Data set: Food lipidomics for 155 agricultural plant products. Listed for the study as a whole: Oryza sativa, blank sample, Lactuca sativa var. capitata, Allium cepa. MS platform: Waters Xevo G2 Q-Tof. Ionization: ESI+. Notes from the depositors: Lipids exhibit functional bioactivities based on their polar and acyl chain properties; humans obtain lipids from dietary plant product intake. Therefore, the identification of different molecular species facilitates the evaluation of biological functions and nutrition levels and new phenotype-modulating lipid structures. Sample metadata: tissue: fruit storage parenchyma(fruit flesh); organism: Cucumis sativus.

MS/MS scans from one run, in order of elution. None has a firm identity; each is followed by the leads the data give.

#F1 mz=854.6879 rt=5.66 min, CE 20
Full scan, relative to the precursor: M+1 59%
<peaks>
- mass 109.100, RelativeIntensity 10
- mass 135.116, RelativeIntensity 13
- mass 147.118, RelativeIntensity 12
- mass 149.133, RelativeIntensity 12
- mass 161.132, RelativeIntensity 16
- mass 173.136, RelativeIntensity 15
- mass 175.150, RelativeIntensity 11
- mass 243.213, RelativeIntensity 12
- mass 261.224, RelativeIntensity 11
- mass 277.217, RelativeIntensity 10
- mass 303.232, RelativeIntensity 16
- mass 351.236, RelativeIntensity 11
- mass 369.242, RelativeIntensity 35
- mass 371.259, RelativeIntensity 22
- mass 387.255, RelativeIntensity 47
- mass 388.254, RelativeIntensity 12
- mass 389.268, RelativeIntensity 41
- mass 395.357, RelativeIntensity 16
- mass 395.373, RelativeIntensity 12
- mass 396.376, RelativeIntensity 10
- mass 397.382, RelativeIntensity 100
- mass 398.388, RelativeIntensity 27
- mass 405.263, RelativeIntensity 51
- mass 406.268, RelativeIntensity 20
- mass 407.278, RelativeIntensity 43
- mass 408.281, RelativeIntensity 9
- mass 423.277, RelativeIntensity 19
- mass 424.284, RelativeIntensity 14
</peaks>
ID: [M+NH4]+ of C53H88O7; probably CCC=CCC=CCC=CCCCCCCCC(=O)OCC1OC(OC2CCC3(C)C(=CCC4C3CCC3(C)C(C(C)CCC(CC)C(C)C)CCC43)C2)C(O)C(O)C1O or a near isomer. (p = 0.86).
Fragment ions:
- 109.100 C8H13+
- 135.116 C10H15+
- 147.118 C11H15+
- 149.133 C11H17+
- 161.132 C12H17+
- 175.150 C13H19+
- 243.213 C18H27+
- 261.224 C18H29O+
- 277.217 C18H29O2+
- 303.232 C20H31O2+
- 369.242 C24H33O3+
- 371.259 C24H35O3+
- 387.255 C24H35O4+
- 389.268 C24H37O4+
- 397.382 C29H49+
- 405.263 C24H37O5+
- 423.277 C24H39O6+
- 424.284 C27H38NO3+
Ranked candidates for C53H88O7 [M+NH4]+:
- CCC=CCC=CCC=CCCCCCCCC(=O)OCC1OC(OC2CCC3(C)C(=CCC4C3CCC3(C)C(C(C)CCC(CC)C(C)C)CCC43)C2)C(O)C(O)C1O: 0.09
- CCC=CCC=CCC=CCCCCCCCC(=O)OC1C(CO)OC(OC2CCC3(C)C(=CCC4C3CCC3(C)C(C(C)CCC(CC)C(C)C)CCC43)C2)C(O)C1O (in silico): 0.03
- something else: 0.88

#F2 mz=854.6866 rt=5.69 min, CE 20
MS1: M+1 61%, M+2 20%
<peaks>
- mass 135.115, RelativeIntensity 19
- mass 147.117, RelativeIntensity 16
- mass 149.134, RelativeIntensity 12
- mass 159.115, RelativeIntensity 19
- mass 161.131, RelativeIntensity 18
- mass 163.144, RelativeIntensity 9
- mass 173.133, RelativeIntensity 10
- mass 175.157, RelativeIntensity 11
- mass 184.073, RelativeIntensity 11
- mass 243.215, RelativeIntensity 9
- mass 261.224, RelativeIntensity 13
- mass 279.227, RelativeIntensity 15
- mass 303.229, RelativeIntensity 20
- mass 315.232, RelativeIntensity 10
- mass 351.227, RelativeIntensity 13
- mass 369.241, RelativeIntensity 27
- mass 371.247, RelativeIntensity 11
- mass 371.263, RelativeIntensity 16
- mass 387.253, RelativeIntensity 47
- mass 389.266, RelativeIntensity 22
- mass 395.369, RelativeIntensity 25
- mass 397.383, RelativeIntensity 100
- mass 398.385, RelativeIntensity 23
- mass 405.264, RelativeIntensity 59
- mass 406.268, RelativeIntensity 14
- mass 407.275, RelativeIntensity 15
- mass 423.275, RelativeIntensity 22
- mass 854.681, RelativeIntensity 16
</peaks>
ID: Ion C53H92NO7+, likely [M+NH4]+ of C53H88O7; structure open. Class: Steroids and steroid derivatives. (p = 0.88).
Fragment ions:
- 135.115 C10H15+
- 147.117 C11H15+
- 149.134 C11H17+
- 159.115 C12H15+
- 161.131 C12H17+
- 173.133 C13H17+
- 261.224 C18H29O+
- 303.229 C20H31O2+
- 315.232 C21H31O2+
- 369.241 C24H33O3+
- 387.253 C24H35O4+
- 389.266 C24H37O4+
- 395.369 C29H47+
- 397.383 C29H49+
- 405.264 C24H37O5+
- 407.275 C31H35+
- 423.275 C24H39O6+
- 854.681 C53H92NO7+ (precursor)
Ranked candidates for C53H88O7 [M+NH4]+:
- CCC=CCC=CCC=CCCCCCCCC(=O)OCC1OC(OC2CCC3(C)C(=CCC4C3CCC3(C)C(C(C)CCC(CC)C(C)C)CCC43)C2)C(O)C(O)C1O: 0.17
- something else: 0.83

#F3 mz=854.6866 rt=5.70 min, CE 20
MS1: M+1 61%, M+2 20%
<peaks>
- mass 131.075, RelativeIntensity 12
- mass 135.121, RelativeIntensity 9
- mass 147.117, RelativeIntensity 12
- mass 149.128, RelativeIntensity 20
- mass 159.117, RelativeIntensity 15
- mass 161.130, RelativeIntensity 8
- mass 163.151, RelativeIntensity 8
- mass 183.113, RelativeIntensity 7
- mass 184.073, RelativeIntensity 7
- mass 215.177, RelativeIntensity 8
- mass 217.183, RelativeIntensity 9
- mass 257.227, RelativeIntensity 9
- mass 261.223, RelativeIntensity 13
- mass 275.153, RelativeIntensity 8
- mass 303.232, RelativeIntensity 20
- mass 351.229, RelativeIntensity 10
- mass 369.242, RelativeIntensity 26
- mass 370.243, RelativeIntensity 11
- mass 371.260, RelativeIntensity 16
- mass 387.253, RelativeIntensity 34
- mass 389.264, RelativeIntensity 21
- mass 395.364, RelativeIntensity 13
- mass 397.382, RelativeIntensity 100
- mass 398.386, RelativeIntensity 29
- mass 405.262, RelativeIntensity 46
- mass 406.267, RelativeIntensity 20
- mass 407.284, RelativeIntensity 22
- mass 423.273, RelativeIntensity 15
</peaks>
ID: Ion formula probably C53H92NO7+. (p = 0.83).
Fragment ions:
- 147.117 C11H15+
- 159.117 C12H15+
- 215.177 C16H23+
- 257.227 C19H29+
- 261.223 C18H29O+
- 303.232 C20H31O2+
- 351.229 C24H31O2+
- 369.242 C24H33O3+
- 371.260 C24H35O3+
- 387.253 C24H35O4+
- 389.264 C24H37O4+
- 395.364 C29H47+
- 397.382 C29H49+
- 423.273 C24H39O6+

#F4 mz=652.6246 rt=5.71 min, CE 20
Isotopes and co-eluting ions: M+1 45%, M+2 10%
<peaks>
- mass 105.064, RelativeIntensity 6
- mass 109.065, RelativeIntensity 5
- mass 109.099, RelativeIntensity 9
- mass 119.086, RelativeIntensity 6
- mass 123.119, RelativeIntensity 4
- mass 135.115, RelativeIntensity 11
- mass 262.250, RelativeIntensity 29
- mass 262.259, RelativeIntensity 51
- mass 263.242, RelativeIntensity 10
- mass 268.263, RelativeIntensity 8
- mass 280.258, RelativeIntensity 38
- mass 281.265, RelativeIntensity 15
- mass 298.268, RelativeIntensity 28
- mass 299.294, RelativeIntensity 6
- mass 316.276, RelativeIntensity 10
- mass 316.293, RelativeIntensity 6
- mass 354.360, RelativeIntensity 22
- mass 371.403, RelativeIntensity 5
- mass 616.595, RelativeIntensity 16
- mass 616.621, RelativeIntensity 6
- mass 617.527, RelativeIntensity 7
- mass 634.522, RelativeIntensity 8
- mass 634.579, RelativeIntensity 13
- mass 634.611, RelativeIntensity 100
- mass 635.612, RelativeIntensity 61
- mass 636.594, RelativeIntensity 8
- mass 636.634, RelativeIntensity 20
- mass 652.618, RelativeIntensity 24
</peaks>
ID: Tentatively the lipid Cer 41:1;O3 (C41H81NO4, [M+H]+).

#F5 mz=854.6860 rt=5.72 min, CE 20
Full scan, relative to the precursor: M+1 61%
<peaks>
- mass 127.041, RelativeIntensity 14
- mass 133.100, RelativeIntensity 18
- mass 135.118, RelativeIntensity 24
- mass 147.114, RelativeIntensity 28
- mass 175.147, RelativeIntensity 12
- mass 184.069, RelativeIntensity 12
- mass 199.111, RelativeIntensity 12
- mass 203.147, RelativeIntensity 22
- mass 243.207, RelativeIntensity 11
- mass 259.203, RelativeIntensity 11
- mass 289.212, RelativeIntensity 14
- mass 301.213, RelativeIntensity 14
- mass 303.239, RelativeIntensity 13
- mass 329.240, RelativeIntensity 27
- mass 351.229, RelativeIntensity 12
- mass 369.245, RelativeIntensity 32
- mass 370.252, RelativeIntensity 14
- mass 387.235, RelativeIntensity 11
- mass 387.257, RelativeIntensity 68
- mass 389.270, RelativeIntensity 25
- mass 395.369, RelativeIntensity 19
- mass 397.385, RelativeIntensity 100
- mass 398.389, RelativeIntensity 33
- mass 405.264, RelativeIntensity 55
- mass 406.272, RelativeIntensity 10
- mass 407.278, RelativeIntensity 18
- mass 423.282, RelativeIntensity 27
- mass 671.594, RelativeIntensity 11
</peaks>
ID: Ion formula probably C53H92NO7+. A better scan would help confirm this. (p = 0.81).
Fragment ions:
- 133.100 C10H13+
- 135.118 C10H15+
- 175.147 C13H19+
- 199.111 C14H15O+
- 259.203 C18H27O+
- 301.213 C20H29O2+
- 351.229 C24H31O2+
- 369.245 C24H33O3+
- 370.252 C27H32N+
- 389.270 C24H37O4+
- 395.369 C29H47+
- 397.385 C29H49+
- 405.264 C24H37O5+
- 406.272 C27H36NO2+
- 407.278 C24H39O5+
- 671.594 C44H79O4+

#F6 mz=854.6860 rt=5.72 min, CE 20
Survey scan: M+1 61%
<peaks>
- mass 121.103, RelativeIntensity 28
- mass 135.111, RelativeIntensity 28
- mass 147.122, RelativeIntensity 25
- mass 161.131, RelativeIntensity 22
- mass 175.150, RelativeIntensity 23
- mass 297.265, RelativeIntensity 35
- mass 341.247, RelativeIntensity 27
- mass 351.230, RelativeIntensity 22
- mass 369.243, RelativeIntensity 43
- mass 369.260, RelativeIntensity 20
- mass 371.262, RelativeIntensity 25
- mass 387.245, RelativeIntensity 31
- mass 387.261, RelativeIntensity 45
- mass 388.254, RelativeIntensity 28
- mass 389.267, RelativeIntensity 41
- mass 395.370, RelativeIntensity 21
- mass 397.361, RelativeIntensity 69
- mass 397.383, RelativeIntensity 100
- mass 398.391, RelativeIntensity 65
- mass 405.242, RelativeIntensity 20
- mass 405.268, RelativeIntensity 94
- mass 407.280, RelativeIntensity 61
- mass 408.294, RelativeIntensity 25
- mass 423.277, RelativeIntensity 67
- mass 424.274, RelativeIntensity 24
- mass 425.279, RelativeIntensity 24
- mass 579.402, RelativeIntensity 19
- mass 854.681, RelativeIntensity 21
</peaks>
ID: Ion formula probably C53H92NO7+. Class: Steroids and steroid derivatives. (p = 0.75).
Fragment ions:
- 161.131 C12H17+
- 341.247 C23H33O2+
- 351.230 C24H31O2+
- 369.243 C24H33O3+
- 389.267 C24H37O4+
- 395.370 C29H47+
- 397.383 C29H49+
- 405.242 C27H33O3+
- 407.280 C24H39O5+
- 424.274 C23H38NO6+
- 854.681 C53H92NO7+ (precursor)

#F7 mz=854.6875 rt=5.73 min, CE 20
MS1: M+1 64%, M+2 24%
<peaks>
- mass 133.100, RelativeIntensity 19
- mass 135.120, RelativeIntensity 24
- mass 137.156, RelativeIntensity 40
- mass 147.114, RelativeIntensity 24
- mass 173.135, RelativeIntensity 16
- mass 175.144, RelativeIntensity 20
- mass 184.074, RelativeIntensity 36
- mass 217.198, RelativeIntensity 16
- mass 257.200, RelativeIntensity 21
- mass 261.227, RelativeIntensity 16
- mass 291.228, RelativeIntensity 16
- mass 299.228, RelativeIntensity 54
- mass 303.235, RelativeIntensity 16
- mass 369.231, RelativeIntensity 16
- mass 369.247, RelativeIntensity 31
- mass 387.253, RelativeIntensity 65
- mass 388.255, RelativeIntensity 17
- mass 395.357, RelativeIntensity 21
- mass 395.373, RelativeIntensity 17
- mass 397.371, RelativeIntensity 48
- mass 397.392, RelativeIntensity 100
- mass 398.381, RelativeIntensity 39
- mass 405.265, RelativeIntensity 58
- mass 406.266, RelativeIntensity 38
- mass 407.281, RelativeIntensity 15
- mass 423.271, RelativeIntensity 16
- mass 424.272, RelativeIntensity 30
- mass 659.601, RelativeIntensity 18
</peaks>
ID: Unknown.

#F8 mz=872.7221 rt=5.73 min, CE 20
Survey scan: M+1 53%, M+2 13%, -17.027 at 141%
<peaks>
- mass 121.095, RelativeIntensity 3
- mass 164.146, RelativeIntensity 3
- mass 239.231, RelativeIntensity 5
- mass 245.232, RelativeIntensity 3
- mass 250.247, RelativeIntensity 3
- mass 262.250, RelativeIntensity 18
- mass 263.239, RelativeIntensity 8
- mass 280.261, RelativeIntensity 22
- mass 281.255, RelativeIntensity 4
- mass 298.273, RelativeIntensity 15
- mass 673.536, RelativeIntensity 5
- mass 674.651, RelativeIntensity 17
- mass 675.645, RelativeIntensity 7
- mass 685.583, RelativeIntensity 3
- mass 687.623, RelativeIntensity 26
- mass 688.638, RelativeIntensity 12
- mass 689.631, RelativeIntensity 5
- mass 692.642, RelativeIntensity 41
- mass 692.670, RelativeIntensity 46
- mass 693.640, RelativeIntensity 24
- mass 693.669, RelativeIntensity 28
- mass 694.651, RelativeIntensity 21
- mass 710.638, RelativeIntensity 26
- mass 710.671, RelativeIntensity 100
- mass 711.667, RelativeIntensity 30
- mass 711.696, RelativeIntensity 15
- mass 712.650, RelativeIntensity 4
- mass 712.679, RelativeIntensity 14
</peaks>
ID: Ion C50H98NO10+, likely [M+H]+ of C50H97NO10; structure open. A better scan would help confirm this. (p = 0.92).
Fragment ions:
- 262.250 C18H32N+
- 263.239 C18H31O+
- 280.261 C18H34NO+
- 298.273 C18H36NO2+
- 674.651 C44H84NO3+
- 675.645 C48H83O+
- 689.631 C41H85O7+
- 692.670 C48H86NO+
- 693.640 C44H85O5+
- 693.669 C45H89O4+
- 694.651 C47H84NO2+
- 710.638 C47H84NO3+
- 710.671 C44H88NO5+
- 711.667 C48H87O3+
- 711.696 C49H91O2+
- 712.650 C43H86NO6+
- 712.679 C44H90NO5+
